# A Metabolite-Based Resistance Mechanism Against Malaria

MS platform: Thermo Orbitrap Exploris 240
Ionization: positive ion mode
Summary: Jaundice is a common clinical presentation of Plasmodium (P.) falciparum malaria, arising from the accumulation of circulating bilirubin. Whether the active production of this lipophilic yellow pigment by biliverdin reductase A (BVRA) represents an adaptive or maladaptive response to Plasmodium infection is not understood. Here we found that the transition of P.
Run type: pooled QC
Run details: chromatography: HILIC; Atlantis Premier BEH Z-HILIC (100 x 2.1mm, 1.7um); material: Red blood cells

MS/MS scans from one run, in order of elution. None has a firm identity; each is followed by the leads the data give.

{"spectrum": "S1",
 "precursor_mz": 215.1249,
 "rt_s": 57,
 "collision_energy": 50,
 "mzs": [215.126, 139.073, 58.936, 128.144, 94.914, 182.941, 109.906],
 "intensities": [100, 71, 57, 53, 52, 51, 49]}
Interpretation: Composition C9H20NaO4+; not identified further. This ion alone may not settle the call. Some main peaks are unassigned, so the spectrum may be mixed. The spectrum may be mixed.

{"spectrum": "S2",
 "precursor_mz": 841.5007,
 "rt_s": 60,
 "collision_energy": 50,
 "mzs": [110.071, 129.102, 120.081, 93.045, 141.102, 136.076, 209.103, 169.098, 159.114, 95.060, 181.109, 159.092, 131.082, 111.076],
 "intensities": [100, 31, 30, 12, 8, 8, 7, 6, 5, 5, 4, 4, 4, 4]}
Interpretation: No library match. Formula: undetermined. Low-mass fragments fit 141.102 C7H13N2O+, 136.076 C8H10NO+, 129.102 C6H13N2O+, 120.081 C8H10N+, 110.071 C5H8N3+, 95.060 C5H7N2+, 93.045 C5H5N2+. The spectrum may be mixed.

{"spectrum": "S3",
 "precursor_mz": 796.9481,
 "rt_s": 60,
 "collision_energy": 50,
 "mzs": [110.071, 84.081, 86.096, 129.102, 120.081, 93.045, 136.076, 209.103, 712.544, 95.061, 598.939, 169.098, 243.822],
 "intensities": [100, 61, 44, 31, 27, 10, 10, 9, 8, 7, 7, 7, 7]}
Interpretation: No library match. Formula: undetermined. Low-mass fragments fit 120.081 C8H10N+, 110.071 C5H8N3+, 95.061 C5H7N2+, 93.045 C5H5N2+, 86.096 C5H12N+, 84.081 C5H10N+. The spectrum may be mixed.

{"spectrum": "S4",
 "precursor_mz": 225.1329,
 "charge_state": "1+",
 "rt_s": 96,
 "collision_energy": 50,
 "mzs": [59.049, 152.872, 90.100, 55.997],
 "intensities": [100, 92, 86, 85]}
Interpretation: Ion formula probably C9H21O6+. Some main peaks are unassigned, so the spectrum may be mixed.

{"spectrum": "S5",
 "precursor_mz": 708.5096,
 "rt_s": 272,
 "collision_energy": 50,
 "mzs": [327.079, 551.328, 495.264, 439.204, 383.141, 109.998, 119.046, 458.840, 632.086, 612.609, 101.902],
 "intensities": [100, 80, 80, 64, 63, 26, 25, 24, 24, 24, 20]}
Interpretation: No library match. Candidate ion formulas, none certain: C44H71NO4P+ (score 0.17, explains 60%).

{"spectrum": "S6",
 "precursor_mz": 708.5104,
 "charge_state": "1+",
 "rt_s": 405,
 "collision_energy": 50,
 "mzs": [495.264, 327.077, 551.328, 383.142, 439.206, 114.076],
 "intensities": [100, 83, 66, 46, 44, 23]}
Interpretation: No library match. Candidate ion formulas, none certain: C44H71NO4P+ (score 0.19, explains 75%).

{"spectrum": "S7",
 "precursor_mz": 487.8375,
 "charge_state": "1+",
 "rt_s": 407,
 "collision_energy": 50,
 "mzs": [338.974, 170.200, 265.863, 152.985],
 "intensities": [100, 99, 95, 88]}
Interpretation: Likely inorganic or metal-containing ion.

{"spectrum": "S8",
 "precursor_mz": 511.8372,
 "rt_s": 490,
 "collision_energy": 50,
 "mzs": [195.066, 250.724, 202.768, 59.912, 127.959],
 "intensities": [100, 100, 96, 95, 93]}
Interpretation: Likely inorganic or metal-containing ion.

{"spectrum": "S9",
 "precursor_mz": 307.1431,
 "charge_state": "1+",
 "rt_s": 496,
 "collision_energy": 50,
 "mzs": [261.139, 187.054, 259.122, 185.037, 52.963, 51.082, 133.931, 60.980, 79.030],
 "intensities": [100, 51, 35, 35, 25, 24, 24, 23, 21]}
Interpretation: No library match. Candidate ion formulas, none certain: C19H19N2O2+ (score 0.57, explains 43%). Top candidate: [M+H]+ of C19H18N2O2. If C19H19N2O2+: peaks explained: 261.139 C18H17N2+, 259.122 C18H15N2+. Neutral losses: CH2O2 to 261.139.

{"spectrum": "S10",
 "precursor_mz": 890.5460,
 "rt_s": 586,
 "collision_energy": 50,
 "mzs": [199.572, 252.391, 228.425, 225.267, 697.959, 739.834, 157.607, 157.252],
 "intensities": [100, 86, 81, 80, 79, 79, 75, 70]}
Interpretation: Ion formula probably C45H80NO16+. Some main peaks are unassigned, so the spectrum may be mixed.

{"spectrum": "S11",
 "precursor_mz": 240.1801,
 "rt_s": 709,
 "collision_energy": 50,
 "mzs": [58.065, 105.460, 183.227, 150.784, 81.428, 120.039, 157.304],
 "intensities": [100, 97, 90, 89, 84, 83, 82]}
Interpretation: Ion formula probably C10H26NO5+. Some main peaks are unassigned, so the spectrum may be mixed.

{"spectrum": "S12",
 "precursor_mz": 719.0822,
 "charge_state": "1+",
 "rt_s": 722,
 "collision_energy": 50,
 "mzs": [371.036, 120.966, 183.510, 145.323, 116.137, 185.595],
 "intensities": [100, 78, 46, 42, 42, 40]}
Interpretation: Composition C20H26N8NaO16P2+; not identified further. This ion alone may not settle the call. Some main peaks are unassigned, so the spectrum may be mixed.

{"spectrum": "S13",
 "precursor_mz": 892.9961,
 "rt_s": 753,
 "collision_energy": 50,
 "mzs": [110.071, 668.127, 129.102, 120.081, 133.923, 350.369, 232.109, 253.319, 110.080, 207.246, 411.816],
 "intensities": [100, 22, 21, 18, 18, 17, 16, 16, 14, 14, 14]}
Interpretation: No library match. Formula: undetermined. Low-mass fragments fit 129.102 C6H13N2O+, 120.081 C8H10N+, 110.071 C5H8N3+. The spectrum may be mixed.

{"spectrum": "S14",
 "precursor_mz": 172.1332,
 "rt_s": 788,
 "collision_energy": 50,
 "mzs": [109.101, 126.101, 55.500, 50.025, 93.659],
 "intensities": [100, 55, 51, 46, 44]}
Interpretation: Composition C9H18NO2+; not identified further. A better scan would help confirm this. Some main peaks are unassigned, so the spectrum may be mixed.

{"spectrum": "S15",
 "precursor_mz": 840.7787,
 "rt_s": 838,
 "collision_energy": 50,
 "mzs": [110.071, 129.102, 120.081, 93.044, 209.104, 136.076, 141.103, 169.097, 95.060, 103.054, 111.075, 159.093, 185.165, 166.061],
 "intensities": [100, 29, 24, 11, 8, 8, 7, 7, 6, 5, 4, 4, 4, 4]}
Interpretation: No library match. Formula: undetermined. Low-mass fragments fit 169.097 C8H13N2O2+, 136.076 C8H10NO+, 129.102 C6H13N2O+, 120.081 C8H10N+, 110.071 C5H8N3+, 103.054 C8H7+, 95.060 C5H7N2+, 93.044 C5H5N2+. The spectrum may be mixed.

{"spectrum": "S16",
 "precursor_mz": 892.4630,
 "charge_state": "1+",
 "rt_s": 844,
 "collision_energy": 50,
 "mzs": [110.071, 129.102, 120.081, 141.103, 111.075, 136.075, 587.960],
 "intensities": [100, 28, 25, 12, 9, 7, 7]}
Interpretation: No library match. Formula: undetermined. Low-mass fragments fit 136.075 C8H10NO+, 129.102 C6H13N2O+, 120.081 C8H10N+, 110.071 C5H8N3+. The spectrum may be mixed.

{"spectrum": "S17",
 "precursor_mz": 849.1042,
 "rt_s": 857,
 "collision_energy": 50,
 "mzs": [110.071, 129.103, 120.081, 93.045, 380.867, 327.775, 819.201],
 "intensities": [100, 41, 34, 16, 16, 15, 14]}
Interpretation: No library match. Formula: undetermined. Low-mass fragments fit 120.081 C8H10N+, 110.071 C5H8N3+, 93.045 C5H5N2+.

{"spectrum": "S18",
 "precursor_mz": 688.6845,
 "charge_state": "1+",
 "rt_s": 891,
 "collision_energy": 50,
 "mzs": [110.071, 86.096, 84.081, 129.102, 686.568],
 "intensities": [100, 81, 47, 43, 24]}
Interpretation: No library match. Formula: undetermined. Low-mass fragments fit 129.102 C6H13N2O+, 110.071 C5H8N3+, 86.096 C5H12N+, 84.081 C5H10N+. The spectrum may be mixed.

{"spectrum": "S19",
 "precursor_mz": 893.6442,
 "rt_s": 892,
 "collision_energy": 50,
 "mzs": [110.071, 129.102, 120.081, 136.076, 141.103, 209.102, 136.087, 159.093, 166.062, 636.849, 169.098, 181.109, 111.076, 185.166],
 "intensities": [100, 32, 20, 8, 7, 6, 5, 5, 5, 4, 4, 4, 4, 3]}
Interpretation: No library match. Formula: undetermined. Low-mass fragments fit 136.087 C7H10N3+, 136.076 C8H10NO+, 129.102 C6H13N2O+, 120.081 C8H10N+, 110.071 C5H8N3+. The spectrum may be mixed.

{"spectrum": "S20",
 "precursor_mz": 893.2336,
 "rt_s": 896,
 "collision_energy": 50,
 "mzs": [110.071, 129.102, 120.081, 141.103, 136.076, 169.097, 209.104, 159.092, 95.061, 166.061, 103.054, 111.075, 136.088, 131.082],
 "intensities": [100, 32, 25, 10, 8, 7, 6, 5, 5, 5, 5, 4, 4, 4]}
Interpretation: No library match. Formula: undetermined. Low-mass fragments fit 169.097 C8H13N2O2+, 159.092 C10H11N2+, 141.103 C7H13N2O+, 136.076 C8H10NO+, 129.102 C6H13N2O+, 120.081 C8H10N+, 110.071 C5H8N3+, 95.061 C5H7N2+. The spectrum may be mixed.

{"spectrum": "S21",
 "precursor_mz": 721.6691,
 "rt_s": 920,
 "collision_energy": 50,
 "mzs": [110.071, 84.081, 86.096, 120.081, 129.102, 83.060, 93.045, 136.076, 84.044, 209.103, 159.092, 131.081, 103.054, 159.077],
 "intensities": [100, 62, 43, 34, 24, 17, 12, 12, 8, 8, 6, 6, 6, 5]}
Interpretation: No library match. Formula: undetermined. Low-mass fragments fit 159.092 C10H11N2+, 136.076 C8H10NO+, 131.081 C5H11N2O2+, 129.102 C6H13N2O+, 120.081 C8H10N+, 110.071 C5H8N3+, 103.054 C8H7+, 93.045 C5H5N2+, 86.096 C5H12N+, 84.081 C5H10N+, 84.044 C4H6NO+, 83.060 C4H7N2+.

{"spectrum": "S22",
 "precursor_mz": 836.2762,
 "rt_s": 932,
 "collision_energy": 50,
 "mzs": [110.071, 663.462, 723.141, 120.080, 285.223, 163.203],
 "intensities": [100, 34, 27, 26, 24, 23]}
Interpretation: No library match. Formula: undetermined. Low-mass fragments fit 120.080 C8H10N+, 110.071 C5H8N3+. The spectrum may be mixed.

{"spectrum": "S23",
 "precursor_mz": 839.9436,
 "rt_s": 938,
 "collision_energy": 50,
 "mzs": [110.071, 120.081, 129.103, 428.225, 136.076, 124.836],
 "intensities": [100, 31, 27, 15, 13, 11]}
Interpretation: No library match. Formula: undetermined. Low-mass fragments fit 136.076 C8H10NO+, 120.081 C8H10N+, 110.071 C5H8N3+. The spectrum may be mixed.

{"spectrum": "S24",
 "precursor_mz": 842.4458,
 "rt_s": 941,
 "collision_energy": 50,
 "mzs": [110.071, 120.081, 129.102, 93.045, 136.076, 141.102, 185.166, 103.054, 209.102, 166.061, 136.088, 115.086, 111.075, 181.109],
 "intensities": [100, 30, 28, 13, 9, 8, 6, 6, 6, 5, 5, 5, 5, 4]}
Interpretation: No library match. Formula: undetermined. Low-mass fragments fit 141.102 C7H13N2O+, 136.076 C8H10NO+, 129.102 C6H13N2O+, 120.081 C8H10N+, 110.071 C5H8N3+, 103.054 C8H7+, 93.045 C5H5N2+. The spectrum may be mixed.

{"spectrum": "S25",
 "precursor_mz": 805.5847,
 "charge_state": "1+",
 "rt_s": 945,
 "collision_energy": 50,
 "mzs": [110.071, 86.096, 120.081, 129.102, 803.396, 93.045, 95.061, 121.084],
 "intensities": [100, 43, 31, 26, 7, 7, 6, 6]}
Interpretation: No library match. Formula: undetermined. Low-mass fragments fit 129.102 C6H13N2O+, 120.081 C8H10N+, 110.071 C5H8N3+, 95.061 C5H7N2+, 93.045 C5H5N2+, 86.096 C5H12N+. The spectrum may be mixed.

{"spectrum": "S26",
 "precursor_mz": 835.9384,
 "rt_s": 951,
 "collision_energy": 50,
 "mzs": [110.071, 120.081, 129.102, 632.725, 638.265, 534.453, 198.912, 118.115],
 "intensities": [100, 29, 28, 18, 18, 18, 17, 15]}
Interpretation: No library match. Formula: undetermined. Low-mass fragments fit 129.102 C6H13N2O+, 120.081 C8H10N+, 110.071 C5H8N3+.

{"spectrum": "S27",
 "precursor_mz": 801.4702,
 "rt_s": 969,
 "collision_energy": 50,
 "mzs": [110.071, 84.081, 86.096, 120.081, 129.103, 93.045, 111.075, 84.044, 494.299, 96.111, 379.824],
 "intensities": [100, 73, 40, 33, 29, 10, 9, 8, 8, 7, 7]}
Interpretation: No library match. Formula: undetermined. Low-mass fragments fit 129.103 C6H13N2O+, 120.081 C8H10N+, 110.071 C5H8N3+, 93.045 C5H5N2+, 86.096 C5H12N+, 84.081 C5H10N+, 84.044 C4H6NO+. The spectrum may be mixed.

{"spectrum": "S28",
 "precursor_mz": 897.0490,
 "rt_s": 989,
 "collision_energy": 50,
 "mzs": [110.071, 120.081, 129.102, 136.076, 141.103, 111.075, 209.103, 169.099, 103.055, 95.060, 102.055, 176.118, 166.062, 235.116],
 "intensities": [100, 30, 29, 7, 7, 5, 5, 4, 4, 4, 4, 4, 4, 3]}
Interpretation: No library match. Formula: undetermined. Low-mass fragments fit 136.076 C8H10NO+, 129.102 C6H13N2O+, 120.081 C8H10N+, 110.071 C5H8N3+. The spectrum may be mixed.

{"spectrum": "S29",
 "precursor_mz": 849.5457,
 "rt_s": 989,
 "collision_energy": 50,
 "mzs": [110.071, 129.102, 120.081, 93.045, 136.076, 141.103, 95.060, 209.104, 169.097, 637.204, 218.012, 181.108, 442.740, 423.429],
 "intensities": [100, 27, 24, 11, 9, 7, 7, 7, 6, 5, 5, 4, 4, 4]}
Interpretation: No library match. Formula: undetermined. Low-mass fragments fit 169.097 C8H13N2O2+, 129.102 C6H13N2O+, 120.081 C8H10N+, 110.071 C5H8N3+, 95.060 C5H7N2+, 93.045 C5H5N2+.
